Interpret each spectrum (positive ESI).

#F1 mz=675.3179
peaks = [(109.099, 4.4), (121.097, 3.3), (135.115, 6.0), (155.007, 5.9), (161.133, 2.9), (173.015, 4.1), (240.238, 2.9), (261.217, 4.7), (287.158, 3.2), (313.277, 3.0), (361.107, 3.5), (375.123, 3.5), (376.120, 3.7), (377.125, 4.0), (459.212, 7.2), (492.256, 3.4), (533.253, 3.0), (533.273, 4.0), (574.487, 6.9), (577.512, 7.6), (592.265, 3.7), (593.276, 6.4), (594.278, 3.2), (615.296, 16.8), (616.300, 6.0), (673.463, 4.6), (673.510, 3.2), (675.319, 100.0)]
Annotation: Ion formula probably C40H43N4O6+. A better scan would help confirm this. Retention time: 489 s.
Fragment ions: 675.319: precursor; 615.296: C38H39N4O4+ loss of C2H4O2; 594.278: C39H36N3O3+ loss of CH7NO3; 593.276: C35H37N4O5+ loss of C5H6O; 592.265: C35H36N4O5+•; 533.273: C30H37N4O5+ loss of C10H6O; 533.253: C33H33N4O3+ loss of C7H10O3; 492.256: C36H32N2+•; 377.125: C20H17N4O4+; 376.120: C25H16N2O2+•; 261.217: C13H29N2O3+; 161.133: C12H17+; 121.097: C4H13N2O2+

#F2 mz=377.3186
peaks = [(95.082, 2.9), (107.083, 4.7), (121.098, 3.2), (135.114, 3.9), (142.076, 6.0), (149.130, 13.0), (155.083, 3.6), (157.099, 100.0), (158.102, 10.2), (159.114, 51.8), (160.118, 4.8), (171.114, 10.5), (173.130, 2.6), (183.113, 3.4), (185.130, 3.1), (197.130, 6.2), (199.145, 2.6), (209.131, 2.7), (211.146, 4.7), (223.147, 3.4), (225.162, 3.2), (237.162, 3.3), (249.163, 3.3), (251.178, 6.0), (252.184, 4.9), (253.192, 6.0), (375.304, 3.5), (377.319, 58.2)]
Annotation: Ion formula probably C28H41+. A better scan would help confirm this. Much of the strong signal is not assigned to this ion. Retention time: 487 s.

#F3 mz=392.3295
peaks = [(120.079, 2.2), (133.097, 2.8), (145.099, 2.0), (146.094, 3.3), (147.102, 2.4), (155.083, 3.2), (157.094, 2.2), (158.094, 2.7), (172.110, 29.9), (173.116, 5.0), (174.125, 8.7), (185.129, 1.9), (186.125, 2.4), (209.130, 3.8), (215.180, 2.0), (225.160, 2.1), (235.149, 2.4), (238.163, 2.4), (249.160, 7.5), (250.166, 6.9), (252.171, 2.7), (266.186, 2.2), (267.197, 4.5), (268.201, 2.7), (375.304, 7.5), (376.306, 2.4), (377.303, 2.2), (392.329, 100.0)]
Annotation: Mass differences fit NH3 to 375.304. By mass alone: 133.097 C5H13N2O2+. Retention time: 443 s.

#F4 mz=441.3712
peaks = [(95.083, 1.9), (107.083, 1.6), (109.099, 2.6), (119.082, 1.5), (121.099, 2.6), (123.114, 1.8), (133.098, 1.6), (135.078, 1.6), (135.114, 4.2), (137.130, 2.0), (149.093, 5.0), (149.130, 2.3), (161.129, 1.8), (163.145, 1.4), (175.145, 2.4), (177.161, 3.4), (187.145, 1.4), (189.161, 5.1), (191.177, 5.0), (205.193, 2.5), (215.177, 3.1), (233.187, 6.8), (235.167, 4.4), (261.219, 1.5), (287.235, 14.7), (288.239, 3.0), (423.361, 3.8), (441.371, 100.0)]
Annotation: Composition C30H49O2+; not identified further. A better scan would help confirm this. Retention time: 489 s.

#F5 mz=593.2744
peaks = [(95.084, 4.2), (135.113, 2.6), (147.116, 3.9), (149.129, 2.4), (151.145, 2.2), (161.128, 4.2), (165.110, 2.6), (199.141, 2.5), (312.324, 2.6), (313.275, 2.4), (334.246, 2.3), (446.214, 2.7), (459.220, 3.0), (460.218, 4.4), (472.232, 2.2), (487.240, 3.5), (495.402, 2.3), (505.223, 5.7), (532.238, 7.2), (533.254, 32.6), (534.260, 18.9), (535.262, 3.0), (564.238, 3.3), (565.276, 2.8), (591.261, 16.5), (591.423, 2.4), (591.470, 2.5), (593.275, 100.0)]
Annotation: Ion formula probably C35H37N4O5+. Retention time: 471 s.
Fragment ions: 593.275: precursor; 564.238: C33H32N4O5+•; 534.260: C33H34N4O3+•; 533.254: C33H33N4O3+ loss of C2H4O2; 532.238: C34H32N2O4+•; 505.223: C31H29N4O3+ loss of C4H8O2; 487.240: C33H31N2O2+ loss of C2H6N2O3; 161.128: C7H17N2O2+; 149.129: C6H17N2O2+; 147.116: C11H15+; 135.113: C5H15N2O2+

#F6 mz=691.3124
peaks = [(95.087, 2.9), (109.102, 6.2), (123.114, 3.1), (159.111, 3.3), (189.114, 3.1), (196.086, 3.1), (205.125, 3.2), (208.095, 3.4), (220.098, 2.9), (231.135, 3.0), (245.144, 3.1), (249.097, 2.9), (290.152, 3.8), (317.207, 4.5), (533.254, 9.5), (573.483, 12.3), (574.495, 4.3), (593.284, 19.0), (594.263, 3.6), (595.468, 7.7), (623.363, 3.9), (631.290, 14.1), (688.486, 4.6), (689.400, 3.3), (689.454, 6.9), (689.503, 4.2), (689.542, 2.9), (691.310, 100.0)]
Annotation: Ion formula probably C40H43N4O7+. A better scan would help confirm this. Retention time: 468 s.

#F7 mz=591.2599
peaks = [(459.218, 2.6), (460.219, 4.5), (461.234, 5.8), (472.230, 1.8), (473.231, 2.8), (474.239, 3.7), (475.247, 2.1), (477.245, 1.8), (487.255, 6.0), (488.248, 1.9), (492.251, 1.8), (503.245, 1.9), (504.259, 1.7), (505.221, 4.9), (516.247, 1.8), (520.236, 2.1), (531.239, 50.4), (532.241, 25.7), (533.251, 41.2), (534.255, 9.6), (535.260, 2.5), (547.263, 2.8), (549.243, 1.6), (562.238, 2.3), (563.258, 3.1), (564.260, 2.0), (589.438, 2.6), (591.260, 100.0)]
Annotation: Ion formula probably C35H35N4O5+. A better scan would help confirm this. Retention time: 467 s.

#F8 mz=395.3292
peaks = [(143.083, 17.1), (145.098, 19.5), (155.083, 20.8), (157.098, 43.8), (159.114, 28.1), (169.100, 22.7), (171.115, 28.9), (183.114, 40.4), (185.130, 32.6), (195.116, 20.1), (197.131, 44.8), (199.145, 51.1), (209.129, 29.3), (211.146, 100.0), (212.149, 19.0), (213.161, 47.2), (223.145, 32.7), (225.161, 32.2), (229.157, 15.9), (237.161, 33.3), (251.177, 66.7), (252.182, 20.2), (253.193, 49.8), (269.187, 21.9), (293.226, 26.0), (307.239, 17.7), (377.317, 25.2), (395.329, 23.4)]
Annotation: Unknown. Retention time: 486 s.

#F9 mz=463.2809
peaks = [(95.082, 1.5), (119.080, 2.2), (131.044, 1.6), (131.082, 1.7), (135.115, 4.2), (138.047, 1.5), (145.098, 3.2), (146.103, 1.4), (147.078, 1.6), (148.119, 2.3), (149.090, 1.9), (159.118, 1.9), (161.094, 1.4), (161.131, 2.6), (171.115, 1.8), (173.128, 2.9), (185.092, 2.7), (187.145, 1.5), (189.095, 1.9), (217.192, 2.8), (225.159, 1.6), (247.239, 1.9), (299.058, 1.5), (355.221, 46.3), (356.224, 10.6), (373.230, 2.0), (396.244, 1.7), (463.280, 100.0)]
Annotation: Ion formula probably C28H40NaO4+. Retention time: 465 s.

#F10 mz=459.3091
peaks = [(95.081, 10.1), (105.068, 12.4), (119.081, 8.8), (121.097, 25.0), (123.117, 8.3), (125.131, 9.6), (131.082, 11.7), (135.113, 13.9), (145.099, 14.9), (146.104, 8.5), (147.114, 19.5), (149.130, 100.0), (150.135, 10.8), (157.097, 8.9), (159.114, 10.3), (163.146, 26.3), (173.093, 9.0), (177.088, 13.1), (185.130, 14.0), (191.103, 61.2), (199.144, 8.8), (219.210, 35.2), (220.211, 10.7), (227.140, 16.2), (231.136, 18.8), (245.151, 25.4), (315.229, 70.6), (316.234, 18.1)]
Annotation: Ion formula probably C28H43O5+. A better scan would help confirm this. Much of the strong signal is not assigned to this ion. Retention time: 439 s.

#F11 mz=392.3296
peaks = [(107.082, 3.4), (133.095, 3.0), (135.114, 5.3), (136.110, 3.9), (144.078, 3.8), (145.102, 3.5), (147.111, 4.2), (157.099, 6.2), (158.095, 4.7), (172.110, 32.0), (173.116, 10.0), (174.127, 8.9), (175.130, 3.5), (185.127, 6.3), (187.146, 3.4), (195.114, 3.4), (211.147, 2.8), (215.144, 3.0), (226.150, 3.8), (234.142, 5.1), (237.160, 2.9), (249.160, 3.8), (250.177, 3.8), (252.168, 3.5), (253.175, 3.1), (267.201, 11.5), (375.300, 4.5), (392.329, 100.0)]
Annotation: By mass alone: 145.102 C11H13+. Retention time: 448 s.

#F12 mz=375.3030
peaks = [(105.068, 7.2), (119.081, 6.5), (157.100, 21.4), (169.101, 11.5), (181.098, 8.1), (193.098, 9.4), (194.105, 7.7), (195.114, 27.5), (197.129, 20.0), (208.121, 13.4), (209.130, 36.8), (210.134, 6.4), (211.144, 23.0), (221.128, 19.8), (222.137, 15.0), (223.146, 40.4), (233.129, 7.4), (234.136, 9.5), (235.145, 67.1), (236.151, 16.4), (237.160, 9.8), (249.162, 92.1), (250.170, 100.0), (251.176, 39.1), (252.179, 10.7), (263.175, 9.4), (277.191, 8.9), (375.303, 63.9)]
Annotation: Ion formula probably C28H39+. This ion alone may not settle the call. Retention time: 478 s.

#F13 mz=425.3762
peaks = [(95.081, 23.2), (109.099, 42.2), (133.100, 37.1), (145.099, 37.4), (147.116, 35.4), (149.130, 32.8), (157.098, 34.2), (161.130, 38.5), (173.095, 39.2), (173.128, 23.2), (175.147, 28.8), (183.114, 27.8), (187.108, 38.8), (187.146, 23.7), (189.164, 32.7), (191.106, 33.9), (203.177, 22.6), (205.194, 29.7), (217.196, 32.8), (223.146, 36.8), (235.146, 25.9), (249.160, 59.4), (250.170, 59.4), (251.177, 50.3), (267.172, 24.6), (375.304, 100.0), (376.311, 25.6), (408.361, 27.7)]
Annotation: Unassigned. Retention time: 477 s.

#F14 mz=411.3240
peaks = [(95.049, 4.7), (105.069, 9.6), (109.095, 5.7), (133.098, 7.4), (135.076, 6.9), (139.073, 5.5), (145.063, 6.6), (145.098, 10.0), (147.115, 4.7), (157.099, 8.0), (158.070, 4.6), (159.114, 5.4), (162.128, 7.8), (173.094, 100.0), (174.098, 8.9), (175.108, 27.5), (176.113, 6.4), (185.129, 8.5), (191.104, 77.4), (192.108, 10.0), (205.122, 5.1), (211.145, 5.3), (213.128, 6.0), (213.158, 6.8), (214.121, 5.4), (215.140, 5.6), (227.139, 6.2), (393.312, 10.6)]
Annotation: Composition C28H43O2+; not identified further. A better scan would help confirm this. Much of the strong signal is not assigned to this ion. Retention time: 467 s.

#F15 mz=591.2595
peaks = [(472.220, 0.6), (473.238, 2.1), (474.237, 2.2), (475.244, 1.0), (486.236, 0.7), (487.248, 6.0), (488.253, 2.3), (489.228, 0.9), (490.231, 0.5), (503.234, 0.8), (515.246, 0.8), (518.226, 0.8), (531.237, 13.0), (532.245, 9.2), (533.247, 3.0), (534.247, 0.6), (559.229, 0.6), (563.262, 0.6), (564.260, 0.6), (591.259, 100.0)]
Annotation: Ion formula probably C35H35N4O5+. This ion alone may not settle the call. Retention time: 451 s.
Fragment ions: 591.259: precursor; 532.245: C33H32N4O3+•; 531.237: C33H31N4O3+ loss of C2H4O2; 515.246: C33H31N4O2+ loss of C2H4O3; 503.234: C33H31N2O3+ loss of C2H4N2O2; 489.228: C31H29N4O2+ loss of C4H6O3; 486.236: C29H32N3O4+ loss of C6H3NO

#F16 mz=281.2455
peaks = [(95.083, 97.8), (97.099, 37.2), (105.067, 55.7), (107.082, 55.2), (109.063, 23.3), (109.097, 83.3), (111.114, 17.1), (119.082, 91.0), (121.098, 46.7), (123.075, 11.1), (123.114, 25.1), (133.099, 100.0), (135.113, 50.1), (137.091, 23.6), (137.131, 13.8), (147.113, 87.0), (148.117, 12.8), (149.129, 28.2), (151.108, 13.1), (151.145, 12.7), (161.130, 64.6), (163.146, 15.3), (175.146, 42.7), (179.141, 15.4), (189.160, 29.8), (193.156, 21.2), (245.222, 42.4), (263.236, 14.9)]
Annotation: Mass differences fit H2O to 263.236. Retention time: 444 s.

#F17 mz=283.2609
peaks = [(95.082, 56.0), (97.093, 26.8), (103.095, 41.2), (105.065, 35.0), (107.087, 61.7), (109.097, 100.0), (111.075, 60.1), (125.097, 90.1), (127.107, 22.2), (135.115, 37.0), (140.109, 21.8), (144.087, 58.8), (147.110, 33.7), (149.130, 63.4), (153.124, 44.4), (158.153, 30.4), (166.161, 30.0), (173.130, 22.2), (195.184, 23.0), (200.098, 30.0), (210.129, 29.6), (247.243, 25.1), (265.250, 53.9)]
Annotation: Mass differences fit H2O to 265.250. Retention time: 469 s.

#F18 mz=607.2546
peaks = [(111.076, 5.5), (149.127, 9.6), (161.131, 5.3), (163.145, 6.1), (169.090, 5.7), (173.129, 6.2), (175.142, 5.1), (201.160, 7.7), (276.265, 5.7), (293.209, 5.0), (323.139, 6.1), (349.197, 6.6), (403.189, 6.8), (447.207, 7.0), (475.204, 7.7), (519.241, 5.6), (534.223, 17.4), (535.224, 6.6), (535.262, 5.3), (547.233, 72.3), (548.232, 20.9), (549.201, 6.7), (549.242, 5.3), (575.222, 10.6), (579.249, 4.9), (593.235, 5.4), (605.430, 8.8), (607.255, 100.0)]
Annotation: Ion formula probably C35H35N4O6+. Retention time: 476 s.
Fragment ions: 607.255: precursor; 549.201: C33H29N2O6+ loss of C2H6N2; 548.232: C34H32N2O5+•; 547.233: C33H31N4O4+ loss of C2H4O2; 534.223: C32H30N4O4+•; 519.241: C32H31N4O3+ loss of C3H4O3; 447.207: C30H27N2O2+ loss of C5H8N2O4; 403.189: C26H27O4+; 323.139: C19H19N2O3+; 201.160: C10H21N2O2+; 173.129: C8H17N2O2+

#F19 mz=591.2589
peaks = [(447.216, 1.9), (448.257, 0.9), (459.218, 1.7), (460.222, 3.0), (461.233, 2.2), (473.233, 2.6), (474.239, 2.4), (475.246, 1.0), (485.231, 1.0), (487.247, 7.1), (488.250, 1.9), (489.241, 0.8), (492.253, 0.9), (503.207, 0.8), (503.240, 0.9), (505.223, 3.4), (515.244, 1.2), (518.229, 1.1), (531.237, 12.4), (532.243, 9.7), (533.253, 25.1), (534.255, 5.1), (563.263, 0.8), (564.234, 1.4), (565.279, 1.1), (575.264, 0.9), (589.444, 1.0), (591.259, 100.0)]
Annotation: Ion formula probably C35H35N4O5+. This ion alone may not settle the call. Retention time: 453 s.
Fragment ions: 591.259: precursor; 533.253: C33H33N4O3+ loss of C2H2O2; 531.237: C33H31N4O3+ loss of C2H4O2; 515.244: C33H31N4O2+ loss of C2H4O3; 505.223: C31H29N4O3+ loss of C4H6O2; 460.222: C27H30N3O4+ loss of C8H5NO; 459.218: C30H27N4O+ loss of C5H8O4

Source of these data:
Sample origin: Atta texana
Acquired on: maXis
Method: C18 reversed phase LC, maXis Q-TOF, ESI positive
Extract: dichloromethane-methanol (2:1)
Material: fungus garden
Setting: fungus garden layer A
Data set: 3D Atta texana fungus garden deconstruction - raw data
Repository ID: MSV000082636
